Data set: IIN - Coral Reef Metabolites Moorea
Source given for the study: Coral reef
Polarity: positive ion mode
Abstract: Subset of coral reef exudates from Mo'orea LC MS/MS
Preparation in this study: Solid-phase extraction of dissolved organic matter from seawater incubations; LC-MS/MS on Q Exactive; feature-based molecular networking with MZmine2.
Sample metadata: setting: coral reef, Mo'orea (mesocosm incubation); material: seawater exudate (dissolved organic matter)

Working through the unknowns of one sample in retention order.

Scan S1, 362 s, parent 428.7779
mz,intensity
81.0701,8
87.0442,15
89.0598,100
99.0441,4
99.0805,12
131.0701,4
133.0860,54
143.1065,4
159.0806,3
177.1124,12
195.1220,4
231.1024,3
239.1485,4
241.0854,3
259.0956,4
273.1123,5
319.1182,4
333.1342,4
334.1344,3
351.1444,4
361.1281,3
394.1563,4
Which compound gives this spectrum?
Small ions: 133.0860 C6H13O3+, 99.0805 C6H11O+, 89.0598 C4H9O2+, 87.0442 C4H7O2+, 81.0701 C6H9+.

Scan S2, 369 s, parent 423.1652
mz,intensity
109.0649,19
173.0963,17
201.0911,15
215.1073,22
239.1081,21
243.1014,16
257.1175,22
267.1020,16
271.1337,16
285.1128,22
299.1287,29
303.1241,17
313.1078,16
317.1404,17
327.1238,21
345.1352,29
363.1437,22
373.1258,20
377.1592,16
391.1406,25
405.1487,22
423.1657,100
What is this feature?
C21H27O9+; most likely C21H26O9 as [M+H]+. No structure assigned.
Annotated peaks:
  m/z 423.1657 C21H27O9+ (precursor)
  m/z 391.1406 C20H23O8+ loss of CH4O
  m/z 377.1592 C20H25O7+ loss of CH2O2
  m/z 363.1437 C19H23O7+ loss of C2H4O2
  m/z 327.1238 C19H19O5+ loss of C2H8O4
  m/z 313.1078 C18H17O5+ loss of C3H10O4
  m/z 303.1241 C17H19O5+ loss of C4H8O4
  m/z 299.1287 C18H19O4+ loss of C3H8O5
  m/z 285.1128 C17H17O4+ loss of C4H10O5
  m/z 271.1337 C17H19O3+ loss of C4H8O6
  m/z 257.1175 C16H17O3+ loss of C5H10O6
  m/z 243.1014 C15H15O3+ loss of C6H12O6
  m/z 215.1073 C14H15O2+
  m/z 201.0911 C13H13O2+
  m/z 173.0963 C12H13O+
  m/z 109.0649 C7H9O+

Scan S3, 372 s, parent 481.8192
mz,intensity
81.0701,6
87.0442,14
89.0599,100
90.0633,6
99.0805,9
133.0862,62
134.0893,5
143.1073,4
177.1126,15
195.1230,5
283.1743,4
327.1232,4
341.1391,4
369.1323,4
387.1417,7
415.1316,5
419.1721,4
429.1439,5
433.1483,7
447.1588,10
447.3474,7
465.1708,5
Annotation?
Small ions: 133.0862 C6H13O3+, 99.0805 C6H11O+, 89.0599 C4H9O2+, 87.0442 C4H7O2+, 81.0701 C6H9+.

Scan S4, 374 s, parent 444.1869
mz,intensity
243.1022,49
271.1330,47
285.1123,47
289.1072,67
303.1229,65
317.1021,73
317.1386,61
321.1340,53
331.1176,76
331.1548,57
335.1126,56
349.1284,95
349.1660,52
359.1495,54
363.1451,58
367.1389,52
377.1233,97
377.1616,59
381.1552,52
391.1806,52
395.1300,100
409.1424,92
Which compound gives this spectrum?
C20H30NO10+; most likely C20H26O10 as [M+NH4]+. No structure assigned.
Annotated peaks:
  m/z 381.1552 C19H25O8+ loss of CH5NO2
  m/z 377.1233 C19H21O8+ loss of CH9NO2
  m/z 367.1389 C18H23O8+ loss of C2H7NO2
  m/z 363.1451 C19H23O7+ loss of CH7NO3
  m/z 349.1660 C19H25O6+ loss of CH5NO4
  m/z 349.1284 C18H21O7+ loss of C2H9NO3
  m/z 335.1126 C17H19O7+ loss of C3H11NO3
  m/z 331.1548 C19H23O5+ loss of CH7NO5
  m/z 331.1176 C18H19O6+ loss of C2H11NO4
  m/z 321.1340 C17H21O6+ loss of C3H9NO4
  m/z 317.1386 C18H21O5+ loss of C2H9NO5
  m/z 317.1021 C17H17O6+ loss of C3H13NO4
  m/z 303.1229 C17H19O5+ loss of C3H11NO5
  m/z 285.1123 C17H17O4+ loss of C3H13NO6
  m/z 271.1330 C17H19O3+ loss of C3H11NO7
  m/z 243.1022 C15H15O3+

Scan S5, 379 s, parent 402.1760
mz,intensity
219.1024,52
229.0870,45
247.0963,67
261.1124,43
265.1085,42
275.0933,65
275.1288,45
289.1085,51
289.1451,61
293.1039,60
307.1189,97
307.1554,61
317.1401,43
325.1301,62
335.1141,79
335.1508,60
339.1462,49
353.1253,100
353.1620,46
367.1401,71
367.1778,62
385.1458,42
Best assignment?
C18H28NO9+; most likely C18H24O9 as [M+NH4]+. No structure assigned.

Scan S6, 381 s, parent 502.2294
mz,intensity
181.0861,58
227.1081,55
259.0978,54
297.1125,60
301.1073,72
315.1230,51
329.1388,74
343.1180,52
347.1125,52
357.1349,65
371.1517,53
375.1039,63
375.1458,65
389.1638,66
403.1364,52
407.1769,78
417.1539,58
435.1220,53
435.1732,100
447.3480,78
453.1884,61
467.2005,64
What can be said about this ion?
Ion formula probably C23H36NO11+. This ion alone may not settle the call.

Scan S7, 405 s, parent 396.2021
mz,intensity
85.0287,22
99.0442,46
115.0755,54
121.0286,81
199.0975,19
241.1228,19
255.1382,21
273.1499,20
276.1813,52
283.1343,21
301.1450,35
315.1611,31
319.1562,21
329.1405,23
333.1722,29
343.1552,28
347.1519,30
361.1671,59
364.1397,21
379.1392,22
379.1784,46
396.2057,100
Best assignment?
Small ions: 115.0755 C6H11O2+, 99.0442 C5H7O2+, 85.0287 C4H5O2+.

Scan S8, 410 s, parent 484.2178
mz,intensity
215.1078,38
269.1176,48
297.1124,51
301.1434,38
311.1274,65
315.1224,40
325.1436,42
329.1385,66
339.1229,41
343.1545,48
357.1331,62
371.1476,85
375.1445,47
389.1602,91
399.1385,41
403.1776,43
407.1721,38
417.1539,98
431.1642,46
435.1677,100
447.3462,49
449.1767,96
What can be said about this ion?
C23H34NO10+; most likely C23H30O10 as [M+NH4]+. No structure assigned.
Annotated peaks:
  m/z 417.1539 C22H25O8+ loss of CH9NO2
  m/z 389.1602 C21H25O7+ loss of C2H9NO3
  m/z 375.1445 C20H23O7+ loss of C3H11NO3
  m/z 357.1331 C20H21O6+ loss of C3H13NO4
  m/z 343.1545 C20H23O5+ loss of C3H11NO5
  m/z 339.1229 C20H19O5+ loss of C3H15NO5
  m/z 325.1436 C20H21O4+ loss of C3H13NO6
  m/z 301.1434 C18H21O4+ loss of C5H13NO6
  m/z 215.1078 C14H15O2+

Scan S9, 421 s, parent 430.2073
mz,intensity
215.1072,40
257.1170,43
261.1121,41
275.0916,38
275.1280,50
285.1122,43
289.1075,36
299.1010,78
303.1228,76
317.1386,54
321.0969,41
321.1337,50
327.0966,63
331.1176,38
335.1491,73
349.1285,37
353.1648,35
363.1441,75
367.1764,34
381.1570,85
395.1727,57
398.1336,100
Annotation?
Composition C20H32NO9+; not identified further.
Annotated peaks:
  m/z 367.1764 C19H27O7+ loss of CH5NO2
  m/z 363.1441 C19H23O7+ loss of CH9NO2
  m/z 349.1285 C18H21O7+ loss of C2H11NO2
  m/z 335.1491 C18H23O6+ loss of C2H9NO3
  m/z 331.1176 C18H19O6+ loss of C2H13NO3
  m/z 321.1337 C17H21O6+ loss of C3H11NO3
  m/z 317.1386 C18H21O5+ loss of C2H11NO4
  m/z 303.1228 C17H19O5+ loss of C3H13NO4
  m/z 299.1010 C13H17NO7+•
  m/z 285.1122 C17H17O4+ loss of C3H15NO5
  m/z 215.1072 C14H15O2+

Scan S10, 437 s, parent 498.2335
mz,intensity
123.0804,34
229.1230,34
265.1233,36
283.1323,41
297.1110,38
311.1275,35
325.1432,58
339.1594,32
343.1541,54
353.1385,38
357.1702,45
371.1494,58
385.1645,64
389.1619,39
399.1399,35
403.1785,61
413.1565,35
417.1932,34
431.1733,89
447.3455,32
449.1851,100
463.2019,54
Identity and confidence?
C24H36NO10+; most likely C24H32O10 as [M+NH4]+. No structure assigned.

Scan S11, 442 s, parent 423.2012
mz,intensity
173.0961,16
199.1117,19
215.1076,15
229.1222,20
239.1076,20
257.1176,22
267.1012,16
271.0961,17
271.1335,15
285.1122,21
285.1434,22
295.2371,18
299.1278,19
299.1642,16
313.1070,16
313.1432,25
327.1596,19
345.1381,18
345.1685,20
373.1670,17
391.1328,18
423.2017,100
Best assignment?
C22H31O8+; most likely C22H30O8 as [M+H]+. No structure assigned. This scan alone may not settle the call.
Annotated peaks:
  m/z 423.2017 C22H31O8+ (precursor)
  m/z 327.1596 C20H23O4+ loss of C2H8O4
  m/z 313.1432 C19H21O4+ loss of C3H10O4
  m/z 299.1642 C19H23O3+ loss of C3H8O5
  m/z 271.1335 C17H19O3+ loss of C5H12O5
  m/z 257.1176 C16H17O3+ loss of C6H14O5
  m/z 229.1222 C15H17O2+ loss of C7H14O6
  m/z 215.1076 C14H15O2+
  m/z 199.1117 C14H15O+
  m/z 173.0961 C12H13O+

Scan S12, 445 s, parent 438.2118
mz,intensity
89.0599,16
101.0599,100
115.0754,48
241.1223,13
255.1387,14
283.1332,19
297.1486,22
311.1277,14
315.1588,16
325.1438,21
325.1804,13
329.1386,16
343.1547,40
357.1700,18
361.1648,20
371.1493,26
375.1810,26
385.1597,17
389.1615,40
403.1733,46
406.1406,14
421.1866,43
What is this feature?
Ion formula probably C22H32NO8+.
Annotated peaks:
  m/z 421.1866 C22H29O8+ loss of NH3
  m/z 375.1810 C21H27O6+ loss of CH5NO2
  m/z 371.1493 C21H23O6+ loss of CH9NO2
  m/z 361.1648 C20H25O6+ loss of C2H7NO2
  m/z 357.1700 C21H25O5+ loss of CH7NO3
  m/z 343.1547 C20H23O5+ loss of C2H9NO3
  m/z 329.1386 C19H21O5+ loss of C3H11NO3
  m/z 325.1804 C21H25O3+ loss of CH7NO5
  m/z 325.1438 C20H21O4+ loss of C2H11NO4
  m/z 315.1588 C19H23O4+ loss of C3H9NO4
  m/z 311.1277 C19H19O4+ loss of C3H13NO4
  m/z 297.1486 C19H21O3+ loss of C3H11NO5
  m/z 255.1387 C17H19O2+ loss of C5H13NO6
  m/z 241.1223 C16H17O2+ loss of C6H15NO6
  m/z 115.0754 C6H11O2+
  m/z 101.0599 C5H9O2+
  m/z 89.0599 C4H9O2+

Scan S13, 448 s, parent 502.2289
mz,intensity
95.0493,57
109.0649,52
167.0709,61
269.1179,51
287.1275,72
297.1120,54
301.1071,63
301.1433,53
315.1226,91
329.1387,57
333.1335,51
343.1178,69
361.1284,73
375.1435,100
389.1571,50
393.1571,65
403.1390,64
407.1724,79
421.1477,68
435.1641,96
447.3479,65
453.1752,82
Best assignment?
Probably not a sample metabolite as such: calcium adduct ion, CaC18H39N4O8Na+.

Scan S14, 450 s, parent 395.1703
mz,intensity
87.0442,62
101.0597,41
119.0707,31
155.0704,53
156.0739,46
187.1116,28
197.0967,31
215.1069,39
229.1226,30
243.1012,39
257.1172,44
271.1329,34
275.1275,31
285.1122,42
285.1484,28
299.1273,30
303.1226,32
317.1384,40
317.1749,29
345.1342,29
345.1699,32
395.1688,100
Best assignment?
Ion formula probably C20H27O8+.
Annotated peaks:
  m/z 395.1688 C20H27O8+ (precursor)
  m/z 345.1342 C19H21O6+ loss of CH6O2
  m/z 317.1749 C19H25O4+ loss of CH2O4
  m/z 317.1384 C18H21O5+ loss of C2H6O3
  m/z 303.1226 C17H19O5+ loss of C3H8O3
  m/z 299.1273 C18H19O4+ loss of C2H8O4
  m/z 285.1484 C18H21O3+ loss of C2H6O5
  m/z 285.1122 C17H17O4+ loss of C3H10O4
  m/z 275.1275 C16H19O4+ loss of C4H8O4
  m/z 271.1329 C17H19O3+ loss of C3H8O5
  m/z 257.1172 C16H17O3+ loss of C4H10O5
  m/z 243.1012 C15H15O3+ loss of C5H12O5
  m/z 229.1226 C15H17O2+ loss of C5H10O6
  m/z 215.1069 C14H15O2+ loss of C6H12O6
  m/z 197.0967 C14H13O+ loss of C6H14O7
  m/z 187.1116 C13H15O+
  m/z 155.0704 C8H11O3+
  m/z 119.0707 C5H11O3+
  m/z 101.0597 C5H9O2+
  m/z 87.0442 C4H7O2+

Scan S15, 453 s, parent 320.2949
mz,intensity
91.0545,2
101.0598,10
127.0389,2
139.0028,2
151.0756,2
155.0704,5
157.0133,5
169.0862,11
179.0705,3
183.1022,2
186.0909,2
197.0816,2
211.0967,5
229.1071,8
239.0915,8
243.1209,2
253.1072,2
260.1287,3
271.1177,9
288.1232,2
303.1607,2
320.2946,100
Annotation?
Small ions: 101.0598 C5H9O2+, 91.0545 C7H7+.
